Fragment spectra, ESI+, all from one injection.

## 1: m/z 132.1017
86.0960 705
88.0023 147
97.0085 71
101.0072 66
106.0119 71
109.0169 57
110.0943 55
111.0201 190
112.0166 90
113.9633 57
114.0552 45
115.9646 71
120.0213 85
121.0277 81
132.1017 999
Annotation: Tentatively Leucine, CC(C)CC(N)C(=O)O or a related isomer (C6H13NO2, [M+H]+). Observed at 611 s.

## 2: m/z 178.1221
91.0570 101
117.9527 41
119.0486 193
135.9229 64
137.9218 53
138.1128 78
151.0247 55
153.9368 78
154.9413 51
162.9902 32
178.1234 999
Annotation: The ion is C11H16NO+. Observed at 618 s.

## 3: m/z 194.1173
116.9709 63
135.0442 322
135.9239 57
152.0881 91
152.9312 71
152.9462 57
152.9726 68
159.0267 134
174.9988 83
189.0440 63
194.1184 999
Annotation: Tentative composition C11H16NO2+. Observed at 613 s.

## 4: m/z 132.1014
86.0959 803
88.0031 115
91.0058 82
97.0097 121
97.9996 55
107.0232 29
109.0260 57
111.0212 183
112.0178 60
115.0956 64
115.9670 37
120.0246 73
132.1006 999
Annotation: Tentatively Leucine, CC(C)CC(N)C(=O)O or a related isomer (C6H13NO2, [M+H]+). This scan alone may not settle the call. Confidence 0.58. Observed at 612 s.
Chance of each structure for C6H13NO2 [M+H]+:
- Leucine, CC(C)CC(N)C(=O)O: 0.58
- Isoleucine, CCC(C)C(N)C(=O)O: 0.08
- other: 0.34
Fragment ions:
- 86.0959: C5H12N+ (CH2O2 lost)
- 132.1006: precursor

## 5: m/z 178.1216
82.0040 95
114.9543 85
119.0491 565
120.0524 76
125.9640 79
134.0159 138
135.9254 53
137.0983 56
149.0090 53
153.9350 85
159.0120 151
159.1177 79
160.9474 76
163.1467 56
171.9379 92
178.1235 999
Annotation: The ion is C11H16NO+. This scan alone may not settle the call. Observed at 584 s.

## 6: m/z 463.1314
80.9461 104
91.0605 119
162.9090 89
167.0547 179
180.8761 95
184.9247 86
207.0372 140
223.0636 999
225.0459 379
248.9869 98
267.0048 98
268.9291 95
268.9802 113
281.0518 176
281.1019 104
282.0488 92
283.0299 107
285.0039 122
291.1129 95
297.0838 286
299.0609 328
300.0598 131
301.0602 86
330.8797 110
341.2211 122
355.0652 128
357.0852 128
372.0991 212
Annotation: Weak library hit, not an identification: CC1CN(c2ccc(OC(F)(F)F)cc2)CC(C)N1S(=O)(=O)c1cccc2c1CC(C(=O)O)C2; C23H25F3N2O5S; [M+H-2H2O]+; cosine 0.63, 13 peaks. Observed at 607 s.

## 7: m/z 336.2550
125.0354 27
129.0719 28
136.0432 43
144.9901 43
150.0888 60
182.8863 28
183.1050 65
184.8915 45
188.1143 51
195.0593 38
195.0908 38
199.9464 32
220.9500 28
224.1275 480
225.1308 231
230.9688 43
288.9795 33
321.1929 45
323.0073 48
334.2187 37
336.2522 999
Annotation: Tentative composition C20H34NO3+. Confidence 0.74. Observed at 614 s.
Fragment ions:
- 224.1275: C12H18NO3+
- 336.2522: precursor

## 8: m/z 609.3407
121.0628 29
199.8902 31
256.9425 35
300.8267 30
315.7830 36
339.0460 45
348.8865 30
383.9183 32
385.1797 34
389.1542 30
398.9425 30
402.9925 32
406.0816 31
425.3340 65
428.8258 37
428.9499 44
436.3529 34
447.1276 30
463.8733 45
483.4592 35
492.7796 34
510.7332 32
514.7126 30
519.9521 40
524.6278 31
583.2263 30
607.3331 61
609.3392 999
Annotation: The ion is C34H50NaO8+. This ion alone may not settle the call. Observed at 583 s.

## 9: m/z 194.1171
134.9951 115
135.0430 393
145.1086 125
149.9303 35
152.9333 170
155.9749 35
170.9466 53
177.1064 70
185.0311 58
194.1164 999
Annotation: Tentative composition C11H16NO2+. Observed at 612 s.

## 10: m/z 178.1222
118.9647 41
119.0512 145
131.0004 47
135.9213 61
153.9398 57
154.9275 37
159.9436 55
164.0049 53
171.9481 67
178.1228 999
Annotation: The ion is C11H16NO+. This scan alone may not settle the call. Observed at 617 s.

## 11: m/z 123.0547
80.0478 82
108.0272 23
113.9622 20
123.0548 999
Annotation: The ion is C6H7N2O+. This scan alone may not settle the call. Observed at 600 s.

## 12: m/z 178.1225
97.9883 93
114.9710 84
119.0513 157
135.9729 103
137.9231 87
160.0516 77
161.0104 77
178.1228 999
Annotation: Tentative composition C11H16NO+. This scan alone may not settle the call. Observed at 586 s.

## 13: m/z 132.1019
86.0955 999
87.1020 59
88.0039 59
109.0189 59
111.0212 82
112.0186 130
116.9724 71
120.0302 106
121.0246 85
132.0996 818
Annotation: Losses from the precursor: CH2O2 to 86.0955. Formula candidates: C6H14NO2+, score 0.21. Observed at 613 s.

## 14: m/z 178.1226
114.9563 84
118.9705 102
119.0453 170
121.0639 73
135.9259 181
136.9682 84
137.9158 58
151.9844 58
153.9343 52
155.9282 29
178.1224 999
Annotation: The ion is C11H16NO+. This scan alone may not settle the call. Observed at 619 s.

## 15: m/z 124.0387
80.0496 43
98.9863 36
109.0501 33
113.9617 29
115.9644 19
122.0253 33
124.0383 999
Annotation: Tentatively nicotinic acid, O=C(O)c1cccnc1 (C6H5NO2, [M+H]+). Observed at 613 s.

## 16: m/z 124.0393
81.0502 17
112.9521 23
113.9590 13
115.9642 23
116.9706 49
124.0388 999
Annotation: Tentative composition C6H6NO2+. Observed at 616 s.

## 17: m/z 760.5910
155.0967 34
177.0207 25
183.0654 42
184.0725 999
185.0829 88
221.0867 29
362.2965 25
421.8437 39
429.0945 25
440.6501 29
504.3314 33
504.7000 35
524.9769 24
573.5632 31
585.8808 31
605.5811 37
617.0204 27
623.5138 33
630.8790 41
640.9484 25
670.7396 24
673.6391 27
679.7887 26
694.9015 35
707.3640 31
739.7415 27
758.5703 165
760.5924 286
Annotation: Likely the lipid PC 34:1 (C42H82NO8P, [M+H]+). This scan alone may not settle the call. Confidence 0.80. Observed at 621 s.
Fragment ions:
- 183.0654: C9H11O4+
- 184.0725: C5H15NO4P+
- 760.5924: precursor

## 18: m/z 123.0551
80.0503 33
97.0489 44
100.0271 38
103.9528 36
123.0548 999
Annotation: The ion is C6H7N2O+. This scan alone may not settle the call. Observed at 598 s.

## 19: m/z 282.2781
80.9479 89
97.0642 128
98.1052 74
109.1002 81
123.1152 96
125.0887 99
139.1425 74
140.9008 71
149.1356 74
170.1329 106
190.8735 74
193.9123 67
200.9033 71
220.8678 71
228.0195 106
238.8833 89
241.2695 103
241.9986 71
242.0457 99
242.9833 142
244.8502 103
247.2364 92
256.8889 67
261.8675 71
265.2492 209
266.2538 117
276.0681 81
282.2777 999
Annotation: The ion is C18H36NO+. Observed at 619 s.

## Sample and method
MS platform: maXis
Run type: blank
Study: CalTech murine model autism study
